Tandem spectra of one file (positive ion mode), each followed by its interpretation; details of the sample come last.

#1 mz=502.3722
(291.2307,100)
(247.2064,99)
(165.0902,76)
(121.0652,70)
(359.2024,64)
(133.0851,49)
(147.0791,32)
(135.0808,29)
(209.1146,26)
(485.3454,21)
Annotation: Ion formula C27H52NO7+; adduct and structure open. tR 6.9 min.

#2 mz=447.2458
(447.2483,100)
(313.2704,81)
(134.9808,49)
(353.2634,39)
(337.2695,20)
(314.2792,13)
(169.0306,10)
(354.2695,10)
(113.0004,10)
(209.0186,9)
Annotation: C20H41NaO7P+; most likely C20H41O7P as [M+Na]+. No structure assigned. This scan alone may not settle the call. (p = 0.71). tR 6.7 min.
Annotated peaks: 134.9808 CH5NaO4P+ | 209.0186 C4H11NaO6P+ | 337.2695 C19H38NaO3+ | 353.2634 C19H38NaO4+ (loss of CH3O3P) | 447.2483 C20H41NaO7P+ precursor
Structure candidates for C20H41O7P [M+Na]+, most likely first: CCCCCCCCCCCCCCCC(=O)OCC(O)COP(=O)(O)OC (25%) | something else (75%)

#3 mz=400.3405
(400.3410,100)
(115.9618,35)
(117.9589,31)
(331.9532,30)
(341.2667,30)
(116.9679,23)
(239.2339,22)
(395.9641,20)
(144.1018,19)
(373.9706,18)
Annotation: Ion formula probably C23H46NO4+. Much of the strong signal is not assigned to this ion. tR 6.6 min.

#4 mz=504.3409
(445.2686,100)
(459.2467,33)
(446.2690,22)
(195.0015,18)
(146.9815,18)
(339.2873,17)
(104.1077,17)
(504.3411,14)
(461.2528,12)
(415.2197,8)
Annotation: C24H52NNaO6P+; most likely C24H52NO6P as [M+Na]+. No structure assigned. Class: Glycerophospholipids. (p = 0.96). tR 6.1 min.
Annotated peaks: 146.9815 C2H5NaO4P+ | 195.0015 C3H9NaO6P+ | 445.2686 C21H43NaO6P+ (loss of C3H9N) | 504.3411 C24H52NNaO6P+ precursor

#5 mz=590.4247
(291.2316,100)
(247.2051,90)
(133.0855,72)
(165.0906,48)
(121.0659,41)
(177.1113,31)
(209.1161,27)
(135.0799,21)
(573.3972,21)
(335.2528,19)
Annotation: Tentatively CCCCCCCCCc1ccc(OCCOCCOCCOCCOCCOCCOCCOCCO)cc1 or a related isomer (C31H56O9, [M+NH4]+). (p = 0.52). tR 6.8 min.
Annotated peaks: 135.0799 C9H11O+ | 165.0906 C10H13O2+ | 209.1161 C12H17O3+ | 247.2051 C17H27O+ | 291.2316 C19H31O2+ | 573.3972 C31H57O9+ (loss of NH3)
Structure candidates for C31H56O9 [M+NH4]+, most likely first: CCCCCCC(C)(C)c1ccc(OCCOCCOCCOCCOCCOCCOCCOCCO)cc1 (19%) | CCCCCCCCCc1ccc(OCCOCCOCCOCCOCCOCCOCCOCCO)cc1 (19%) | something else (62%)

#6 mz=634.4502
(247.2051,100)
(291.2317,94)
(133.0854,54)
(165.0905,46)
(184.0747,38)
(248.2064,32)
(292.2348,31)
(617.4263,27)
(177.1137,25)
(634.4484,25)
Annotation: Not annotated. tR 6.8 min.

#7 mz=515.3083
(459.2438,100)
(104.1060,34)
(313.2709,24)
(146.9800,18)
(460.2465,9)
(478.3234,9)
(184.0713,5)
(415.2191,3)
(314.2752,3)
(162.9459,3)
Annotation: Losses from the precursor: C4H8 to 459.2438. Low-mass fragments fit 104.1060 C5H14NO+. Possible markers: 104.1060 (choline). tR 5.9 min.

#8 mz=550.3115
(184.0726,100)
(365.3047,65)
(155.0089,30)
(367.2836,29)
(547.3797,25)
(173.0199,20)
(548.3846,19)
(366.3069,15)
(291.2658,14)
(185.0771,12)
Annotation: Tentatively the lipid LPS 20:2 (C26H48NO9P, [M+H]+). (p = 0.57). tR 6.3 min.
Annotated peaks: 155.0089 C3H8O5P+ | 173.0199 C3H10O6P+ | 184.0726 C5H15NO4P+ | 291.2658 C20H35O+ | 365.3047 C23H41O3+ | 367.2836 C22H39O4+

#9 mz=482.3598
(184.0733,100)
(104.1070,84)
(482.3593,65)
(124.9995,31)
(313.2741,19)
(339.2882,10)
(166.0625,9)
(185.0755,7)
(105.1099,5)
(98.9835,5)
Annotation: Probably LPC O-16:0, C24H52NO6P, as [M+H]+. (p = 0.78). tR 6.1 min.
Annotated peaks: 98.9835 H4O4P+ | 104.1070 C5H14NO+ | 124.9995 C2H6O4P+ | 166.0625 C5H13NO3P+ | 184.0733 C5H15NO4P+ | 313.2741 C19H37O3+ | 339.2882 C21H39O3+ | 482.3593 C24H53NO6P+ precursor

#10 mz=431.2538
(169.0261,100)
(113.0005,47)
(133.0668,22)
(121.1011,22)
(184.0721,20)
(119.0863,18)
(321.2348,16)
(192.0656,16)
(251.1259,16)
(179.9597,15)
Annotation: Low-mass fragments fit 121.1011 C9H13+. tR 6.4 min.

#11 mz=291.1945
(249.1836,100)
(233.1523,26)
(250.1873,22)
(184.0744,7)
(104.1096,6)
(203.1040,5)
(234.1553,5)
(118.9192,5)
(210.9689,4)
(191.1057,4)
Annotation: Ion formula C18H27O3+; adduct and structure open. This scan alone may not settle the call. (p = 0.97). tR 5.7 min.
Annotated peaks: 191.1057 C12H15O2+ | 233.1523 C15H21O2+ (loss of C3H6O) | 249.1836 C16H25O2+ (loss of C2H2O)

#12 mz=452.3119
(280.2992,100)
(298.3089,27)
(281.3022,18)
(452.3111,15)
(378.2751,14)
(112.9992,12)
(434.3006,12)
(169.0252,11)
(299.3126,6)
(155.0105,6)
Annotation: Probably LPE O-17:1, C22H46NO6P, as [M+H]+. (p = 0.87). tR 6.4 min.
Annotated peaks: 112.9992 CH6O4P+ | 155.0105 C3H8O5P+ | 169.0252 C4H10O5P+ | 280.2992 C19H38N+ | 298.3089 C19H40NO+ | 378.2751 C19H41NO4P+ (loss of C3H6O2) | 434.3006 C22H45NO5P+ (loss of H2O) | 452.3111 C22H47NO6P+ precursor

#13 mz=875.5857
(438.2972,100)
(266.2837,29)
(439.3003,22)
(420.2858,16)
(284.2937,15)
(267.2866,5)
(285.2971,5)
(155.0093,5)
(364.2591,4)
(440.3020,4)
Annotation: Ion formula probably C42H89N2O12P2+. (p = 0.58). tR 6.1 min.
Annotated peaks: 155.0093 C3H8O5P+ | 266.2837 C18H36N+ | 284.2937 C18H38NO+

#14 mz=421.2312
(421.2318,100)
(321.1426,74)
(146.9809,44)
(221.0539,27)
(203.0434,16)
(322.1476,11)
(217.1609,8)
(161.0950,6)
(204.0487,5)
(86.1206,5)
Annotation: Tentatively Tri(butoxyethyl)phosphate, CCCCOCCOP(=O)(OCCOCCCC)OCCOCCCC (C18H39O7P, [M+Na]+). (p = 0.58). tR 6.5 min.
Annotated peaks: 146.9809 C2H5NaO4P+ | 161.0950 C11H13O+ | 203.0434 C6H13NaO4P+ | 221.0539 C6H15NaO5P+ | 321.1426 C12H27NaO6P+ | 421.2318 C18H39NaO7P+ precursor
Structure candidates for C18H39O7P [M+Na]+, most likely first: Tri(butoxyethyl)phosphate, CCCCOCCOP(=O)(OCCOCCCC)OCCOCCCC (63%) | something else (37%)

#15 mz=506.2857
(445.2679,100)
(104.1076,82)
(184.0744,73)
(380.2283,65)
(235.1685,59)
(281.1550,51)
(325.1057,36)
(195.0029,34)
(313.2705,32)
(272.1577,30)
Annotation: Ion formula C24H45NO8P+; adduct and structure open. This scan alone may not settle the call. tR 6.1 min.

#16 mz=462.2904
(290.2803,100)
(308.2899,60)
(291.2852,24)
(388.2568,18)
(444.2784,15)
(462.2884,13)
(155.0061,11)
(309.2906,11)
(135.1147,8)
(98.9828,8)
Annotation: Losses from the precursor: H2O to 444.2784. tR 5.9 min.

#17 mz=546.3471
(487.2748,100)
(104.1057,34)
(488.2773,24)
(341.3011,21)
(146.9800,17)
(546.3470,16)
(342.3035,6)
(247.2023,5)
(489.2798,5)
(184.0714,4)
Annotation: Losses from the precursor: C3H9N to 487.2748. Low-mass fragments fit 104.1057 C5H14NO+. Possible markers: 104.1057 (choline). tR 6.8 min.

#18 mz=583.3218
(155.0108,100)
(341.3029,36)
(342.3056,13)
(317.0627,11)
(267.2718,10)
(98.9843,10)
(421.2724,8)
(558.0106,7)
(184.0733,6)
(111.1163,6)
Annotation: Ion formula probably C32H48NaO8+. This scan alone may not settle the call. tR 6.5 min.

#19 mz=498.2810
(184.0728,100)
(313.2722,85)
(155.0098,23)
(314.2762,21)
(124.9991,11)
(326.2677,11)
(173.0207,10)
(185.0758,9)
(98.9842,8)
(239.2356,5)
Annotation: Tentatively the lipid LPS 16:0 (C22H44NO9P, [M+H]+). (p = 0.56). tR 5.8 min.
Annotated peaks: 98.9842 H4O4P+ | 124.9991 C2H6O4P+ | 155.0098 C3H8O5P+ | 173.0207 C3H10O6P+ | 184.0728 C5H15NO4P+ | 239.2356 C16H31O+ | 313.2722 C19H37O3+ | 326.2677 C19H36NO3+

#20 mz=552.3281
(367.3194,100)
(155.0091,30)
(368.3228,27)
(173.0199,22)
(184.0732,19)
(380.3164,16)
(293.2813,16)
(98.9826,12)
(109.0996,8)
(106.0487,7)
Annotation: Tentatively the lipid LPS 20:1 (C26H50NO9P, [M+H]+). (p = 0.54). tR 6.9 min.
Annotated peaks: 106.0487 C3H8NO3+ | 155.0091 C3H8O5P+ | 173.0199 C3H10O6P+ | 184.0732 C5H15NO4P+ | 293.2813 C20H37O+ | 367.3194 C23H43O3+ | 380.3164 C23H42NO3+

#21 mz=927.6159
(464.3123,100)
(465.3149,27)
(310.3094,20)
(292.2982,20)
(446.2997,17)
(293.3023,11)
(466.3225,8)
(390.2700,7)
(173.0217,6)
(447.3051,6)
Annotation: Ion formula probably C46H93N2O12P2+. (p = 0.53). tR 6.4 min.
Annotated peaks: 292.2982 C20H38N+ | 310.3094 C20H40NO+ | 446.2997 C23H45NO5P+

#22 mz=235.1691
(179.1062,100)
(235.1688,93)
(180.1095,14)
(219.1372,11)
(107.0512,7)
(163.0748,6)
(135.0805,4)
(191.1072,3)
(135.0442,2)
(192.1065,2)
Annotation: Likely 3,5-Ditert-butyl-4-hydroxybenzaldehyde, CC(C)(C)c1cc(C=O)cc(C(C)(C)C)c1O (C15H22O2, [M+H]+). (p = 0.88). tR 6.0 min.
Annotated peaks: 163.0748 C10H11O2+ (loss of C5H12) | 179.1062 C11H15O2+ (piece *c1cc(C=O)cc(C(C)(C)C)c1O) | 219.1372 C14H19O2+ (loss of CH4) | 235.1688 C15H23O2+ precursor
Structure candidates for C15H22O2 [M+H]+, most likely first: 3,5-Ditert-butyl-4-hydroxybenzaldehyde, CC(C)(C)c1cc(C=O)cc(C(C)(C)C)c1O (88%) | 3,5-Di-tert-butylsalicylaldehyde, CC(C)(C)c1cc(C=O)c(O)c(C(C)(C)C)c1 (5%) | something else (7%)

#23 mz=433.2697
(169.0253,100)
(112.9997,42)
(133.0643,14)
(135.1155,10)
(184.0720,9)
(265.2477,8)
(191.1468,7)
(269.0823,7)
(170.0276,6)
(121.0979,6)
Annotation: Ion formula probably C22H42O6P+. (p = 0.80). tR 7.0 min.
Annotated peaks: 112.9997 CH6O4P+ | 133.0643 C9H9O+ | 135.1155 C10H15+ | 169.0253 C4H10O5P+

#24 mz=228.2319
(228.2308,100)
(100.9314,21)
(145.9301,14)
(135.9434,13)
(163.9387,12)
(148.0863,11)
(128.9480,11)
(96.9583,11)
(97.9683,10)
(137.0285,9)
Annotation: Ion formula probably C14H30NO+. tR 6.6 min.

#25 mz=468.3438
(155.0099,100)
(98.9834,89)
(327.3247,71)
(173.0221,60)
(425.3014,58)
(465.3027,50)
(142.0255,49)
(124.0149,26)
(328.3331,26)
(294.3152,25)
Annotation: Ion formula probably C23H51NO6P+. (p = 0.85). tR 6.9 min.
Annotated peaks: 98.9834 H4O4P+ | 124.0149 C2H7NO3P+ | 142.0255 C2H9NO4P+ | 155.0099 C3H8O5P+ | 294.3152 C20H40N+ | 327.3247 C21H43O2+ | 425.3014 C21H46O6P+ (loss of C2H5N)

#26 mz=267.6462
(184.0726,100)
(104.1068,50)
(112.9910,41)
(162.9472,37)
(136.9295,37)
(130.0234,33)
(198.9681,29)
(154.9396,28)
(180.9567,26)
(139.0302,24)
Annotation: No annotation. tR 5.9 min.

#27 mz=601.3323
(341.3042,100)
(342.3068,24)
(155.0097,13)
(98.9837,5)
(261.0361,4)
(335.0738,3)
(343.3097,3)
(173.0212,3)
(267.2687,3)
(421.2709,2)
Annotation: Tentatively the lipid LPI 18:0 (C27H53O12P, [M+H]+). (p = 0.65). tR 6.5 min.
Annotated peaks: 98.9837 H4O4P+ | 155.0097 C3H8O5P+ | 261.0361 C6H14O9P+ | 341.3042 C21H41O3+

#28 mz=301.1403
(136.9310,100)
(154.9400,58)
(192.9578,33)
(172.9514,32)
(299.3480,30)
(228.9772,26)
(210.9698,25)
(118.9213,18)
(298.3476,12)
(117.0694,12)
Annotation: Low-mass fragments fit 117.0694 C9H9+. tR 6.7 min.

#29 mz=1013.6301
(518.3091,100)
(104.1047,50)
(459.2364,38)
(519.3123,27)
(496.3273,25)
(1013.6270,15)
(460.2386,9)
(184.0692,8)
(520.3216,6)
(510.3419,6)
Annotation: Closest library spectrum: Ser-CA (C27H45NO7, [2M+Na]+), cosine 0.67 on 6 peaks; too weak to name it. tR 5.9 min.

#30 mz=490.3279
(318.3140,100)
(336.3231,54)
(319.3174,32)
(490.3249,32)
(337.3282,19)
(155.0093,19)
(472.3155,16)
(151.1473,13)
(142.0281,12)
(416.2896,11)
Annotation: Ion formula probably C25H49NO6P+. (p = 0.90). tR 6.7 min.
Annotated peaks: 151.1473 C11H19+ | 155.0093 C3H8O5P+ | 318.3140 C22H40N+ | 336.3231 C22H42NO+ | 416.2896 C22H43NO4P+ (loss of C3H6O2) | 472.3155 C25H47NO5P+ (loss of H2O) | 490.3249 C25H49NO6P+ precursor

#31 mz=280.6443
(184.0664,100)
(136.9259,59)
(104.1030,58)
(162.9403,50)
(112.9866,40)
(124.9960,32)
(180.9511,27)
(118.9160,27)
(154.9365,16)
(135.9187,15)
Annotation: Likely inorganic or metal-containing ion. (p = 0.80). tR 6.2 min.

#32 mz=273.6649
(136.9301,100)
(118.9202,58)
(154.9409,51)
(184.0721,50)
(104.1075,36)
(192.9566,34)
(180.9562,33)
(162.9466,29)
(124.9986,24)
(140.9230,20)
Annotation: Likely inorganic or metal-containing ion. (p = 0.65). tR 6.4 min.

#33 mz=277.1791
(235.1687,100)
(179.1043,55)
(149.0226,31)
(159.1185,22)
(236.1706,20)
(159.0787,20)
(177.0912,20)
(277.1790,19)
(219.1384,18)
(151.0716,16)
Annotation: Ion formula C17H25O3+; adduct and structure open. tR 6.5 min.

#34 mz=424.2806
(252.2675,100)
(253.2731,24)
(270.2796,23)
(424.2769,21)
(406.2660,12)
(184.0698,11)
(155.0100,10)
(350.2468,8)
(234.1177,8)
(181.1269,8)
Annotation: Ion formula probably C20H43NO6P+. (p = 0.80). tR 5.7 min.
Annotated peaks: 155.0100 C3H8O5P+ | 252.2675 C17H34N+ | 270.2796 C17H36NO+ | 424.2769 C20H43NO6P+ precursor

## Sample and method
Organism or sample type: Homo sapiens
Mass spectrometer: maXis
Study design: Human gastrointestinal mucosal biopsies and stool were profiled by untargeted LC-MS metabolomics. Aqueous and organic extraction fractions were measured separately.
Run details: method: organic extract, maXis; material: gastrointestinal mucosal biopsy or stool
Project: Human dataset
Accession: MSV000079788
